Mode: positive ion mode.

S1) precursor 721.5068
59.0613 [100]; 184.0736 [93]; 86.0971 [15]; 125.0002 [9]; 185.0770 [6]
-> Ion formula probably C44H70N2O4P+. Another ion of the same compound would help confirm this. Estimated probability 0.63. Eluted at 13.8 min.
Peak formulas, by exact mass: 59.0613 C2H7N2+; 86.0971 C5H12N+; 125.0002 C2H6O4P+; 184.0736 C5H15NO4P+

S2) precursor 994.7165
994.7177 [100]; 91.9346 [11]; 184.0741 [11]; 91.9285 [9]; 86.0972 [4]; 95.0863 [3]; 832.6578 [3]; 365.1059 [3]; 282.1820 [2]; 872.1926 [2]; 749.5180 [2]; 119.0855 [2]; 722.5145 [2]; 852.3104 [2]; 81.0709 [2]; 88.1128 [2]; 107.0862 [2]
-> Small ions: 107.0862 C8H11+, 95.0863 C7H11+, 88.1128 C5H14N+, 86.0972 C5H12N+, 81.0709 C6H9+. Eluted at 13.8 min.

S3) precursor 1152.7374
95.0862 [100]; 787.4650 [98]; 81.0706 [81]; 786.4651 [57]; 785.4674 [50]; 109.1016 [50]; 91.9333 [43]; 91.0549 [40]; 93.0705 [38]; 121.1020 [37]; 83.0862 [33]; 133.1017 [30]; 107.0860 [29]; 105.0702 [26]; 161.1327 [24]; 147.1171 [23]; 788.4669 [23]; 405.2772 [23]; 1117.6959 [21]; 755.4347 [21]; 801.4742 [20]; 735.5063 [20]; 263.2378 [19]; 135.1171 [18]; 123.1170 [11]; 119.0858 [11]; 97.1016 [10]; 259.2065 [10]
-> Small ions: 147.1171 C11H15+, 135.1171 C10H15+, 133.1017 C10H13+, 123.1170 C9H15+, 121.1020 C9H13+, 119.0858 C9H11+, 109.1016 C8H13+, 107.0860 C8H11+, 105.0702 C8H9+, 97.1016 C7H13+, 95.0862 C7H11+, 93.0705 C7H9+, 91.0549 C7H7+, 83.0862 C6H11+, 81.0706 C6H9+. Often a marker: 91.0549 (benzyl or tropylium); isomers are possible. Eluted at 13.9 min.

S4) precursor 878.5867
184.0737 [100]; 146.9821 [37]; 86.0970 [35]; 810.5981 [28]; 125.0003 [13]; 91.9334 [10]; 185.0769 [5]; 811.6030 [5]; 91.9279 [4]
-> Ion formula probably C47H86NNaO10P+. Another ion of the same compound would help confirm this. Estimated probability 0.75. Eluted at 13.9 min.
Peak formulas, by exact mass: 86.0970 C5H12N+; 146.9821 C2H5NaO4P+

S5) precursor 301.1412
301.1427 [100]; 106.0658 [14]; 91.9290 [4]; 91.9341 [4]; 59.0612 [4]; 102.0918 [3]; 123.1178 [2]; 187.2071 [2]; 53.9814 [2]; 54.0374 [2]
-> Small ions: 123.1178 C9H15+, 106.0658 C7H8N+, 59.0612 C2H7N2+. Eluted at 13.9 min.

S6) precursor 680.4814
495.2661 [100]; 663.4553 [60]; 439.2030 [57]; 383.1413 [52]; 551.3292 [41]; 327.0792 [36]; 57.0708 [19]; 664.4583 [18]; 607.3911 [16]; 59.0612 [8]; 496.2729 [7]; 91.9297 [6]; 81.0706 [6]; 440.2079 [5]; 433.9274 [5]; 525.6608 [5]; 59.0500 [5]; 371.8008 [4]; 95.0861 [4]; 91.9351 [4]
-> [M+NH4]+ of C42H63O4P, probably Tris(2,4-di-tert-butylphenyl)phosphate, CC(C)(C)c1ccc(OP(=O)(Oc2ccc(C(C)(C)C)cc2C(C)(C)C)Oc2ccc(C(C)(C)C)cc2C(C)(C)C)c(C(C)(C)C)c1. Likely class: Organic phosphoric acids and derivatives. Estimated probability 0.84. Eluted at 13.9 min.
Peak formulas, by exact mass: 57.0708 C4H9+ (*C(C)(C)C); 59.0500 C3H7O+; 81.0706 C6H9+; 95.0861 C7H11+; 327.0792 C18H16O4P+; 383.1413 C22H24O4P+; 439.2030 C26H32O4P+; 495.2661 C30H40O4P+ loss of C12H27N; 551.3292 C34H48O4P+ loss of C8H19N; 607.3911 C38H56O4P+ loss of C4H11N; 663.4553 C42H64O4P+ loss of NH3
Chance of each structure for C42H63O4P [M+NH4]+: Tris(2,4-di-tert-butylphenyl)phosphate, CC(C)(C)c1ccc(OP(=O)(Oc2ccc(C(C)(C)C)cc2C(C)(C)C)Oc2ccc(C(C)(C)C)cc2C(C)(C)C)c(C(C)(C)C)c1 (0.84); something else (0.16)

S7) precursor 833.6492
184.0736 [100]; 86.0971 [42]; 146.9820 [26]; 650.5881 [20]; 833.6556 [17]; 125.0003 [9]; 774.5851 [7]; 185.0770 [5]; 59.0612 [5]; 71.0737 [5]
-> Ion formula probably C47H91N2NaO6P+. Estimated probability 0.67. Eluted at 13.9 min.
Peak formulas, by exact mass: 59.0612 C2H7N2+; 86.0971 C5H12N+; 774.5851 C44H82NNaO6P+ loss of C3H9N; 833.6556 C47H91N2NaO6P+ (precursor)

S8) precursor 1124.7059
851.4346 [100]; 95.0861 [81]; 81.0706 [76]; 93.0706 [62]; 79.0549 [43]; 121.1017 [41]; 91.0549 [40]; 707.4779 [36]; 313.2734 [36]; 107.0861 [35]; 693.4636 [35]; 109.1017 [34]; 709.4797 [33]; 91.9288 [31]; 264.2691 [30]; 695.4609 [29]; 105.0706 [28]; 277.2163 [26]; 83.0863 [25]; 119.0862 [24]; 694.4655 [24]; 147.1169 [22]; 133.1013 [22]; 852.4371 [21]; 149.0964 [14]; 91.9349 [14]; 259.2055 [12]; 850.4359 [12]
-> Small ions: 133.1013 C10H13+, 121.1017 C9H13+, 119.0862 C9H11+, 109.1017 C8H13+, 107.0861 C8H11+, 105.0706 C8H9+, 95.0861 C7H11+, 93.0706 C7H9+, 91.0549 C7H7+, 83.0863 C6H11+, 81.0706 C6H9+, 79.0549 C6H7+. Often a marker: 91.0549 (benzyl or tropylium); isomers are possible. Eluted at 13.9 min.

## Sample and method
Organism or sample type: Homo sapiens
Instrument: Q-Exactive
Preparation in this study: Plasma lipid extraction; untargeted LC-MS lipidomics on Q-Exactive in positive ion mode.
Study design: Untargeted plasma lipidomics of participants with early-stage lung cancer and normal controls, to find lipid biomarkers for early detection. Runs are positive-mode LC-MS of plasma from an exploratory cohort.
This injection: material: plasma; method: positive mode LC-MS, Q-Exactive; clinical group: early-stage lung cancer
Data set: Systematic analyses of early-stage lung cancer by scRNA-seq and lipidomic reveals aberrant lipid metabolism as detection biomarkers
